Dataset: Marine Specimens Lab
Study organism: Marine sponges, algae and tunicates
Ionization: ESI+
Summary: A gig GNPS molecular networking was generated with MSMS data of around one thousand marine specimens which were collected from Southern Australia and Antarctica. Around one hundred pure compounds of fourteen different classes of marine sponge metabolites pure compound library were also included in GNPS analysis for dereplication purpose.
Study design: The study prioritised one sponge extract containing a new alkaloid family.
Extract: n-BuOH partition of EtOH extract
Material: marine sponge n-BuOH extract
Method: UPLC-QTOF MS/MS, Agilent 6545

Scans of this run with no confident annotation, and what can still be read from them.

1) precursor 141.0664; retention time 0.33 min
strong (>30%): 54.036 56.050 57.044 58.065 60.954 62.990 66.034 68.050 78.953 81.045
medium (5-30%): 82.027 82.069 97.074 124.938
Ion C6H9N2O2+, likely [M+H]+ of C6H8N2O2; structure open.
Possible structures for C6H8N2O2 [M+H]+ (probability): gaboxadol, Oc1noc2c1CCNC2, p=34%; 1-methyl-2H-pyrazine-5-carboxylic acid, CN1C=C(C(=O)O)N=CC1, p=4%; not listed, p=62%
Fragment ions: 56.050 C3H6N+ loss of C3H3NO2; 57.044 C2H5N2+ loss of C4H4O2; 58.065 C3H8N+ loss of C3HNO2; 66.034 C4H4N+ loss of C2H5NO2; 68.050 C4H6N+ loss of C2H3NO2; 81.045 C4H5N2+ loss of C2H4O2; 82.027 C4H4NO+ loss of C2H5NO

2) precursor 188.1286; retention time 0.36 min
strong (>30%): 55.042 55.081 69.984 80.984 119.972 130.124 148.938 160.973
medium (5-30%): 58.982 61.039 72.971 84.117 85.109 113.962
Composition C9H18NO3+; not identified further. This scan alone may not settle the call. Much of the strong signal is not assigned to this ion.

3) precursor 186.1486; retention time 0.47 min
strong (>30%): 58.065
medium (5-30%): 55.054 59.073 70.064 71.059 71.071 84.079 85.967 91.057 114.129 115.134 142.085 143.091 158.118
Ion C10H20NO2+, likely [M+H]+ of C10H19NO2; structure open.
Fragment ions: 55.054 C4H7+; 58.065 C3H8N+; 70.064 C4H8N+; 84.079 C5H10N+; 114.129 C7H16N+ loss of C3H4O2; 142.085 C7H12NO2+ loss of C3H8; 158.118 C8H16NO2+ loss of C2H4

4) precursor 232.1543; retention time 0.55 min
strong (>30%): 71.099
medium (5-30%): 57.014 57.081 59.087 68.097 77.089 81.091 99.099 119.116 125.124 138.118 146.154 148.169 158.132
Ion formula probably C11H22NO4+. This scan alone may not settle the call. Much of the strong signal is not assigned to this ion.

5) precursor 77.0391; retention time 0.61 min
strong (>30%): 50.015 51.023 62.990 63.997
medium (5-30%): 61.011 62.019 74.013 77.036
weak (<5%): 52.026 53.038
Ion formula probably C6H5+. This scan alone may not settle the call.
Fragment ions: 51.023 C4H3+ loss of C2H2

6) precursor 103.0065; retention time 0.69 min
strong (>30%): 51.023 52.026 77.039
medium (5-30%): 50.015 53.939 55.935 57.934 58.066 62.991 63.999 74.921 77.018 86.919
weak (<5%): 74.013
Not annotated.

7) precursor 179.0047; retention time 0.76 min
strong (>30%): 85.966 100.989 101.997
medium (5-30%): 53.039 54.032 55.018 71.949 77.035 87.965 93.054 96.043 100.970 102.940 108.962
By mass alone: 55.018 C3H3O+.

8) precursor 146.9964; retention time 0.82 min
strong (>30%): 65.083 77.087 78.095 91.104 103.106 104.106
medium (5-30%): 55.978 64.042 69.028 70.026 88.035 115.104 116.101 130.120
Reads as inorganic or metal-containing ion. This scan alone may not settle the call.
